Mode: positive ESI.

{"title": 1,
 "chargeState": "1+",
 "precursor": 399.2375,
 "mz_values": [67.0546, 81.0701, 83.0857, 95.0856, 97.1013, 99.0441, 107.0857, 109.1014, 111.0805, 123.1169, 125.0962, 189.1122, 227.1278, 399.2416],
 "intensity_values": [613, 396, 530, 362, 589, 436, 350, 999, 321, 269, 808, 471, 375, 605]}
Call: Ranked ion formulas (unconfirmed): C21H35O7+ 0.78. Under C21H35O7+: main product ions: 227.1278 C12H19O4+, 189.1122 C9H17O4+, 123.1169 C9H15+, 111.0805 C7H11O+, 109.1014 C8H13+, 107.0857 C8H11+, 99.0441 C5H7O2+, 97.1013 C7H13+, 95.0856 C7H11+, 83.0857 C6H11+, 81.0701 C6H9+, 67.0546 C5H7+. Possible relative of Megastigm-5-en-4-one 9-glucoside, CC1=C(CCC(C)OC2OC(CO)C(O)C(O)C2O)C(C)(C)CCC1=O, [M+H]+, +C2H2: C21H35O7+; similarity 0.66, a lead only. It comes off at 4.2 min.

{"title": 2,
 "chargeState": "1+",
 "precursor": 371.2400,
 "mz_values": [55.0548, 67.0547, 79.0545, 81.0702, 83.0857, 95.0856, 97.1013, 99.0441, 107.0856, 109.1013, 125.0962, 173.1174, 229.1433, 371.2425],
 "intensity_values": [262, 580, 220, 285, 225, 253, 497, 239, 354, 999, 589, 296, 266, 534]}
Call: Tentative composition C18H36NaO6+. This ion alone may not settle the call. (p = 0.56). It comes off at 4.1 min.
Annotated peaks: 55.0548 = C4H7+; 67.0547 = C5H7+; 79.0545 = C6H7+; 81.0702 = C6H9+; 83.0857 = C6H11+; 95.0856 = C7H11+; 97.1013 = C7H13+; 99.0441 = C5H7O2+; 107.0856 = C8H11+; 109.1013 = C8H13+; 173.1174 = C9H17O3+; 229.1433 = C12H21O4+; 371.2425 = precursor

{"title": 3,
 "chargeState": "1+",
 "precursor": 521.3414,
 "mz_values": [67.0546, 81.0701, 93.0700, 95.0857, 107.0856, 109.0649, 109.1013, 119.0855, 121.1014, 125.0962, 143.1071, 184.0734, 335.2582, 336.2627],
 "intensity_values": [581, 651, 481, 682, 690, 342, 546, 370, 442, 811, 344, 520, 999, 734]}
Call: Small ions: 143.1071 C8H15O2+, 119.0855 C9H11+, 109.1013 C8H13+, 107.0856 C8H11+, 95.0857 C7H11+, 93.0700 C7H9+, 81.0701 C6H9+, 67.0546 C5H7+. It comes off at 4.1 min.

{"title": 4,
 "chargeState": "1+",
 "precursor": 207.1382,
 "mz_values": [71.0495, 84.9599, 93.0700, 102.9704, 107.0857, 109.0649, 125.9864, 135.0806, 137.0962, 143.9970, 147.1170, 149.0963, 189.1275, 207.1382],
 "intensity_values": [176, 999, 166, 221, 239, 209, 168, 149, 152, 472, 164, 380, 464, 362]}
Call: The ion is C13H19O2+. (p = 1.00). It comes off at 4.0 min.
Annotated peaks: 71.0495 = C4H7O+; 93.0700 = C7H9+; 107.0857 = C8H11+; 109.0649 = C7H9O+ (loss of C6H10O); 135.0806 = C9H11O+ (loss of C4H8O); 137.0962 = C9H13O+ (loss of C4H6O); 147.1170 = C11H15+ (loss of C2H4O2); 149.0963 = C10H13O+ (loss of C3H6O); 189.1275 = C13H17O+ (loss of H2O); 207.1382 = precursor

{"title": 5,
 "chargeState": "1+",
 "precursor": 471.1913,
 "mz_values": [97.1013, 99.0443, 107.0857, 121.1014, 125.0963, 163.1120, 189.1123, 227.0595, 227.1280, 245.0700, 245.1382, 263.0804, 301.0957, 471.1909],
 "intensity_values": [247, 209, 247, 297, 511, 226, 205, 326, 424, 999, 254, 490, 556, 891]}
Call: Small ions: 107.0857 C8H11+, 97.1013 C7H13+. Ranked ion formulas (unconfirmed): C28H27N2O5+ 0.12. It comes off at 4.0 min.

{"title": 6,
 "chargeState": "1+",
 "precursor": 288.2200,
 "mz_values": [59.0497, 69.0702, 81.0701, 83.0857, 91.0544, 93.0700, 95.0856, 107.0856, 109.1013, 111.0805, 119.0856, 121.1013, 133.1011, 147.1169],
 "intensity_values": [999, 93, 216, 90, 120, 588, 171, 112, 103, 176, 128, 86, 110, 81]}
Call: Small ions: 109.1013 C8H13+, 95.0856 C7H11+, 83.0857 C6H11+, 81.0701 C6H9+, 69.0702 C5H9+, 59.0497 C3H7O+. It comes off at 4.1 min.

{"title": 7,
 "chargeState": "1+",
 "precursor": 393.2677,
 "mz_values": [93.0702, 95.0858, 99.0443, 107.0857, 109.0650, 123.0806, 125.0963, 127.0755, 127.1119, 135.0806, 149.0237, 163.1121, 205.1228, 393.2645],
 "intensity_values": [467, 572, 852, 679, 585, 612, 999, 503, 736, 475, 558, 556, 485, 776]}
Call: Ranked ion formulas (unconfirmed): C20H41O5S+ 0.83. The first would be C20H40O5S as [M+H]+. Under C20H41O5S+: main product ions: 205.1228 C13H17O2+, 163.1121 C11H15O+, 135.0806 C9H11O+, 127.1119 C8H15O+, 127.0755 C7H11O2+, 109.0650 C7H9O+, 107.0857 C8H11+, 99.0443 C5H7O2+, 95.0858 C7H11+, 93.0702 C7H9+. It comes off at 4.0 min.

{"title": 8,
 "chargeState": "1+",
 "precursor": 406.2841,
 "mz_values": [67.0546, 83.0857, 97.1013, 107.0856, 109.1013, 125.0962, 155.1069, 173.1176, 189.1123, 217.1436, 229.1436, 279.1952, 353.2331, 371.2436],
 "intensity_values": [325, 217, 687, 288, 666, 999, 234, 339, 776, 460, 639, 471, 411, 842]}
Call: Small ions: 109.1013 C8H13+, 107.0856 C8H11+, 97.1013 C7H13+, 83.0857 C6H11+, 67.0546 C5H7+. It comes off at 4.1 min.

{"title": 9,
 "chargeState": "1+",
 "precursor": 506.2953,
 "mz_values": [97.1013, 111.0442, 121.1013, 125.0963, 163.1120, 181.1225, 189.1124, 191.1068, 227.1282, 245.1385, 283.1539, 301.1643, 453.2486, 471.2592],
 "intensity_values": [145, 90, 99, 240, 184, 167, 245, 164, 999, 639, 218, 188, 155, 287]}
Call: Tentative composition C24H44NO10+. (p = 0.88). It comes off at 4.0 min.
Annotated peaks: 97.1013 = C7H13+; 111.0442 = C6H7O2+; 163.1120 = C11H15O+; 181.1225 = C11H17O2+; 189.1124 = C9H17O4+; 191.1068 = C12H15O2+; 227.1282 = C12H19O4+; 245.1385 = C12H21O5+; 283.1539 = C15H23O5+; 301.1643 = C15H25O6+; 453.2486 = C24H37O8+ (loss of 2 H2O + NH3); 471.2592 = C24H39O9+ (loss of H2O + NH3)

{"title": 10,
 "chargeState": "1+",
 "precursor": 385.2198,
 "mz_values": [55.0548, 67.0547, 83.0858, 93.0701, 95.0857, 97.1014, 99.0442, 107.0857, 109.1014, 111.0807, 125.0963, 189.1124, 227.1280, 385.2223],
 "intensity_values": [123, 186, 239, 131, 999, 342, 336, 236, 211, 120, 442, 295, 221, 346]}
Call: Tentative composition C20H33O7+. This ion alone may not settle the call. (p = 0.68). It comes off at 4.0 min.
Annotated peaks: 55.0548 = C4H7+; 67.0547 = C5H7+; 83.0858 = C6H11+; 93.0701 = C7H9+; 95.0857 = C7H11+; 97.1014 = C7H13+; 99.0442 = C5H7O2+; 107.0857 = C8H11+; 109.1014 = C8H13+; 111.0807 = C7H11O+; 189.1124 = C9H17O4+; 227.1280 = C12H19O4+; 385.2223 = precursor

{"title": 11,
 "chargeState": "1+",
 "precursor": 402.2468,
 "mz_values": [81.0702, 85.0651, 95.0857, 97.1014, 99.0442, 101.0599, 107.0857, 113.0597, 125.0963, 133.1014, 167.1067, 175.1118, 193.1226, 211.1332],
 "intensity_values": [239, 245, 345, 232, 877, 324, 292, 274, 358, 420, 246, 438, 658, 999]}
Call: C20H36NO7+; most likely C20H32O7 as [M+NH4]+. No structure assigned. (p = 0.78). It comes off at 4.0 min.
Annotated peaks: 81.0702 = C6H9+; 85.0651 = C5H9O+; 95.0857 = C7H11+; 97.1014 = C7H13+; 99.0442 = C5H7O2+; 101.0599 = C5H9O2+; 107.0857 = C8H11+; 113.0597 = C6H9O2+; 167.1067 = C10H15O2+; 175.1118 = C12H15O+; 193.1226 = C12H17O2+; 211.1332 = C12H19O3+

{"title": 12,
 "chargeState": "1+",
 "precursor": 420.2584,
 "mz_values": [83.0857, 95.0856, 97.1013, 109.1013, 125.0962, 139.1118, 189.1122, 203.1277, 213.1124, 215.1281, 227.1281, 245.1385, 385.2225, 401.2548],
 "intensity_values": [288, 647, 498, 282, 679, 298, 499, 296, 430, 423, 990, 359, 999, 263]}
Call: Tentative composition C20H38NO8+. It comes off at 4.1 min.
Annotated peaks: 83.0857 = C6H11+; 95.0856 = C7H11+; 97.1013 = C7H13+; 109.1013 = C8H13+; 139.1118 = C9H15O+; 189.1122 = C9H17O4+; 203.1277 = C10H19O4+; 213.1124 = C11H17O4+; 215.1281 = C11H19O4+; 227.1281 = C12H19O4+; 245.1385 = C12H21O5+; 385.2225 = C20H33O7+ (loss of H2O + NH3)

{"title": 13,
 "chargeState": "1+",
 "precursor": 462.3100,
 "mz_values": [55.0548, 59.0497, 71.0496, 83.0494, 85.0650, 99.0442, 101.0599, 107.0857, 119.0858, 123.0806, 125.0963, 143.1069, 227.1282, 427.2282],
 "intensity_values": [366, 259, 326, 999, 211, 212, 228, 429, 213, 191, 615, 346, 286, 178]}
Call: Small ions: 143.1069 C8H15O2+, 119.0858 C9H11+, 107.0857 C8H11+, 85.0650 C5H9O+, 83.0494 C5H7O+, 71.0496 C4H7O+, 59.0497 C3H7O+, 55.0548 C4H7+. It comes off at 4.0 min.

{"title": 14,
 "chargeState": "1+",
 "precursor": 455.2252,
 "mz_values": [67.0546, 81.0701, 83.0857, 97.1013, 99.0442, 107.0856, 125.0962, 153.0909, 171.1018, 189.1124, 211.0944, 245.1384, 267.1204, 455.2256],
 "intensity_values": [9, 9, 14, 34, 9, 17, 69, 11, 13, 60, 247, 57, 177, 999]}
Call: Tentative composition C21H36NaO9+. It comes off at 4.0 min.
Annotated peaks: 83.0857 = C6H11+; 97.1013 = C7H13+; 107.0856 = C8H11+; 153.0909 = C9H13O2+; 171.1018 = C9H15O3+; 189.1124 = C9H17O4+; 211.0944 = C9H16NaO4+; 245.1384 = C12H21O5+; 267.1204 = C12H20NaO5+; 455.2256 = precursor

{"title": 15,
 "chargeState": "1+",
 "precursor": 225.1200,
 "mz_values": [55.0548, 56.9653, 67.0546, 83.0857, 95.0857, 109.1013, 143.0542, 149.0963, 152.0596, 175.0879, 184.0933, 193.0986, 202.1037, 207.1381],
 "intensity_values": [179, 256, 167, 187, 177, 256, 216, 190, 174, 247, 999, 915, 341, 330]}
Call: Small ions: 95.0857 C7H11+, 83.0857 C6H11+, 67.0546 C5H7+, 55.0548 C4H7+. It comes off at 4.1 min.

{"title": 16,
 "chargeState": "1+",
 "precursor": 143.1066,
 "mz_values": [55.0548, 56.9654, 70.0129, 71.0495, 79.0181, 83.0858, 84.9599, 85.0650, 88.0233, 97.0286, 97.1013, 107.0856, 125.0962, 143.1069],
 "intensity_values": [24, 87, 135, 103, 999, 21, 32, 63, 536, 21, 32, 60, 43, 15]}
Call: C8H15O2+; most likely C8H14O2 as [M+H]+. No structure assigned. Much of the strong signal is not assigned to this ion. It comes off at 4.0 min.

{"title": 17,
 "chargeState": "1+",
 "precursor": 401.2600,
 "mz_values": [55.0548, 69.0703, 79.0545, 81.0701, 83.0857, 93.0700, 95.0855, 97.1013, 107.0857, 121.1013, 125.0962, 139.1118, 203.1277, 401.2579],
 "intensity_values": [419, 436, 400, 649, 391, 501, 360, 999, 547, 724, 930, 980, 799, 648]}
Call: Small ions: 107.0857 C8H11+, 97.1013 C7H13+, 95.0855 C7H11+, 93.0700 C7H9+, 83.0857 C6H11+, 81.0701 C6H9+, 79.0545 C6H7+, 69.0703 C5H9+, 55.0548 C4H7+. It comes off at 4.1 min.

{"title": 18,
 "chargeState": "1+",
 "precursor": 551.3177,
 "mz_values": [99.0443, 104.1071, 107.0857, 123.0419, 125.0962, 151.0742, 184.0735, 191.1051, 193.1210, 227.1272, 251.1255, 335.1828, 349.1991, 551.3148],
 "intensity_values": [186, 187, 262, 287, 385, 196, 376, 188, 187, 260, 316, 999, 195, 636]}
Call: Small ions: 107.0857 C8H11+, 104.1071 C5H14NO+, 99.0443 C5H7O2+. Possible markers: 104.1071 (choline). It comes off at 4.1 min.

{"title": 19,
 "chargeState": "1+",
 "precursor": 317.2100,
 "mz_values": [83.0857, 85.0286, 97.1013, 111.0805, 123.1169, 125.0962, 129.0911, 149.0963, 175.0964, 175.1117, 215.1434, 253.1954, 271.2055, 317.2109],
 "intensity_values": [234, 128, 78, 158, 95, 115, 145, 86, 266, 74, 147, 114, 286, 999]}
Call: Tentative composition C20H29O3+. (p = 0.80). It comes off at 4.1 min.
Annotated peaks: 83.0857 = C6H11+; 85.0286 = C4H5O2+; 97.1013 = C7H13+; 111.0805 = C7H11O+; 123.1169 = C9H15+; 129.0911 = C7H13O2+; 149.0963 = C10H13O+; 175.1117 = C12H15O+; 215.1434 = C15H19O+; 253.1954 = C19H25+ (loss of CH2O2 + H2O); 271.2055 = C19H27O+ (loss of CH2O2); 317.2109 = precursor

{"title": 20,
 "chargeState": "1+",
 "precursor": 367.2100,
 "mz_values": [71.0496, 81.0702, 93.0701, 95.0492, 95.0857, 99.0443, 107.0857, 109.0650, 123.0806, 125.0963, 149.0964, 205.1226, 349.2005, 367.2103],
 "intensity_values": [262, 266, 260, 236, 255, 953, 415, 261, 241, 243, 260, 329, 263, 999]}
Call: Tentative composition C20H31O6+. This scan alone may not settle the call. (p = 0.67). It comes off at 4.0 min.
Annotated peaks: 71.0496 = C4H7O+; 81.0702 = C6H9+; 93.0701 = C7H9+; 95.0492 = C6H7O+; 95.0857 = C7H11+; 99.0443 = C5H7O2+; 107.0857 = C8H11+; 109.0650 = C7H9O+; 149.0964 = C10H13O+; 205.1226 = C13H17O2+; 349.2005 = C20H29O5+ (loss of H2O); 367.2103 = precursor

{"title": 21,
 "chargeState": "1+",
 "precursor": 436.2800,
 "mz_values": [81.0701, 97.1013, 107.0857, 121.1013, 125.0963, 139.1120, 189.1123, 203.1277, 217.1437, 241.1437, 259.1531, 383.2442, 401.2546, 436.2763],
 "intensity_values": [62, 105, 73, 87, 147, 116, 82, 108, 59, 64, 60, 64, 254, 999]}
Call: Small ions: 107.0857 C8H11+, 97.1013 C7H13+, 81.0701 C6H9+. It comes off at 4.0 min.

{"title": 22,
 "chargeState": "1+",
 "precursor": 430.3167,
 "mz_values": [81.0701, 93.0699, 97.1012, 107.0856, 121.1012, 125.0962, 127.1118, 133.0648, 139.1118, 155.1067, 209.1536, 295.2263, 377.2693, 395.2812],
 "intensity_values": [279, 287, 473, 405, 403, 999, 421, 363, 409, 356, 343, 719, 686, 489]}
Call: C23H44NO6+; most likely C23H40O6 as [M+NH4]+. No structure assigned. (p = 0.82). It comes off at 4.2 min.
Annotated peaks: 81.0701 = C6H9+; 93.0699 = C7H9+; 97.1012 = C7H13+; 107.0856 = C8H11+; 127.1118 = C8H15O+; 133.0648 = C9H9O+; 139.1118 = C9H15O+; 155.1067 = C9H15O2+; 209.1536 = C13H21O2+; 295.2263 = C18H31O3+; 377.2693 = C23H37O4+ (loss of 2 H2O + NH3); 395.2812 = C23H39O5+ (loss of H2O + NH3)

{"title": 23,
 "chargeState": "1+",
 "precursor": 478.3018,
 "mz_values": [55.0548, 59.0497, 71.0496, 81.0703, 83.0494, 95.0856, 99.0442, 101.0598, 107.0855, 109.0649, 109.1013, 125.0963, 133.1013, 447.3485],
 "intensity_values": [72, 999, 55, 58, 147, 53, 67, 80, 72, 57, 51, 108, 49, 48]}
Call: C23H44NO9+; most likely C23H40O9 as [M+NH4]+. No structure assigned. (p = 0.87). It comes off at 4.0 min.
Annotated peaks: 55.0548 = C4H7+; 59.0497 = C3H7O+; 71.0496 = C4H7O+; 81.0703 = C6H9+; 83.0494 = C5H7O+; 95.0856 = C7H11+; 99.0442 = C5H7O2+; 101.0598 = C5H9O2+; 107.0855 = C8H11+; 109.0649 = C7H9O+; 109.1013 = C8H13+

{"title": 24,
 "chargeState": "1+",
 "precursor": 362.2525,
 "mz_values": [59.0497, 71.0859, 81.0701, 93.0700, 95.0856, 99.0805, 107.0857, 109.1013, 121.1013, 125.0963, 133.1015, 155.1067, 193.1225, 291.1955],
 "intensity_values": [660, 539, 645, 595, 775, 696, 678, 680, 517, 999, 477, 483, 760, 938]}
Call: C18H36NO6+; most likely C18H32O6 as [M+NH4]+. No structure assigned. This scan alone may not settle the call. (p = 0.74). It comes off at 4.0 min.
Annotated peaks: 59.0497 = C3H7O+; 71.0859 = C5H11+; 81.0701 = C6H9+; 93.0700 = C7H9+; 95.0856 = C7H11+; 99.0805 = C6H11O+; 107.0857 = C8H11+; 109.1013 = C8H13+; 155.1067 = C9H15O2+; 193.1225 = C12H17O2+; 291.1955 = C18H27O3+ (loss of H9NO3)

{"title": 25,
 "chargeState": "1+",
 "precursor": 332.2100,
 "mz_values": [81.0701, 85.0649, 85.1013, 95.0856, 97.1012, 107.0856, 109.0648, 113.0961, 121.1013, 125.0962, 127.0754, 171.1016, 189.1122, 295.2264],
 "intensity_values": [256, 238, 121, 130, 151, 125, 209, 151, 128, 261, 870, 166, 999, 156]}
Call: Small ions: 107.0856 C8H11+, 97.1012 C7H13+, 95.0856 C7H11+, 85.1013 C6H13+, 81.0701 C6H9+. It comes off at 4.1 min.

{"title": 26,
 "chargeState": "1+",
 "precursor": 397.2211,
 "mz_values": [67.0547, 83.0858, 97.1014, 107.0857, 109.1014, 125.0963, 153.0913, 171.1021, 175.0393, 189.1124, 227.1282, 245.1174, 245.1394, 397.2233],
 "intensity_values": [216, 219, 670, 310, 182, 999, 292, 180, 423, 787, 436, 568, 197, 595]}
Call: Ranked ion formulas (unconfirmed): C21H33O7+ 0.57. Under C21H33O7+: fragments: 245.1394 C12H21O5+, 227.1282 C12H19O4+, 189.1124 C9H17O4+, 175.0393 C10H7O3+, 171.1021 C9H15O3+, 153.0913 C9H13O2+, 109.1014 C8H13+, 107.0857 C8H11+, 97.1014 C7H13+, 83.0858 C6H11+, 67.0547 C5H7+. It comes off at 3.9 min.

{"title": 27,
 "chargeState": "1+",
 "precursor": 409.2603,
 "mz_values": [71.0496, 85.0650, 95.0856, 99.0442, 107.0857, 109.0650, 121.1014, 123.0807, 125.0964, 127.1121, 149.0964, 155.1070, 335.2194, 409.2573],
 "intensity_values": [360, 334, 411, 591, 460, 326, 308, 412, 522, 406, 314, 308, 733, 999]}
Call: Small ions: 155.1070 C9H15O2+, 149.0964 C10H13O+, 127.1121 C8H15O+, 109.0650 C7H9O+, 107.0857 C8H11+, 95.0856 C7H11+, 71.0496 C4H7O+. It comes off at 4.0 min.

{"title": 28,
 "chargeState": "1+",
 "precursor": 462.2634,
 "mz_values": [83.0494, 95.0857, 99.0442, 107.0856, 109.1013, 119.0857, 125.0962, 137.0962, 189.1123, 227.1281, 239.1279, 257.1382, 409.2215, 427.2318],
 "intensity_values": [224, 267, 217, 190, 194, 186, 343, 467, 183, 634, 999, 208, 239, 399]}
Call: Small ions: 119.0857 C9H11+, 109.1013 C8H13+, 107.0856 C8H11+, 95.0857 C7H11+, 83.0494 C5H7O+. It comes off at 4.1 min.

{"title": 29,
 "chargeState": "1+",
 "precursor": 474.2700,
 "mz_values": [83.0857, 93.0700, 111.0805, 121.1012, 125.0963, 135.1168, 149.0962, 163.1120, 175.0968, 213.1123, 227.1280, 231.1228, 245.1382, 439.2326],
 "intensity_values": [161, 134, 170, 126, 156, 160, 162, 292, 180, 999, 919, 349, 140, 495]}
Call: Tentative composition C23H40NO9+. This scan alone may not settle the call. (p = 0.73). It comes off at 4.2 min.
Annotated peaks: 83.0857 = C6H11+; 93.0700 = C7H9+; 111.0805 = C7H11O+; 135.1168 = C10H15+; 149.0962 = C10H13O+; 163.1120 = C11H15O+; 175.0968 = C8H15O4+; 213.1123 = C11H17O4+; 227.1280 = C12H19O4+; 231.1228 = C11H19O5+; 245.1382 = C12H21O5+; 439.2326 = C23H35O8+ (loss of H2O + NH3)

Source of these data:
Sample origin: Homo sapiens
Mass spectrometer: Q Exactive
This injection: extract: ethanol-water (9:1); clinical group: healthy; method: C18 positive ESI, Q Exactive; material: vagina
Study: Amerindians UrbanizationGradient
